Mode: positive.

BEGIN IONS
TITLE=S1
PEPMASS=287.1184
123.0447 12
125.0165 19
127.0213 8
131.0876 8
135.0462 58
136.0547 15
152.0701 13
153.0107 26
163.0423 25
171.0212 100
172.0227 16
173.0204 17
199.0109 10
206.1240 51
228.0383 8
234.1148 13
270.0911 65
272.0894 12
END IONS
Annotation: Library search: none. Candidate ion formulas, none certain: C11H19N4O3S+ 0.60. The first would be C11H18N4O3S as [M+H]+. Assuming C11H19N4O3S+: fragments: 270.0911 C11H16N3O3S+, 171.0212 C6H7N2O2S+, 163.0423 C6H11O3S+, 153.0107 C6H5N2OS+, 152.0701 C8H10NO2+, 136.0547 C3H10N3OS+, 127.0213 C6H7OS+, 125.0165 C5H5N2S+, 123.0447 C7H7O2+. Precursor loses NH3 to 270.0911. RT 1.1 min.

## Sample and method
Organisms in the study include: Solanum lycopersicum, Capsicum annuum, Solanum umbelliferum
Instrument: micrOTOF-Q II
This injection: extract: ethyl acetate:methanol:water 2:2:1; material: stem
Project: 3D Nightshades MTQ
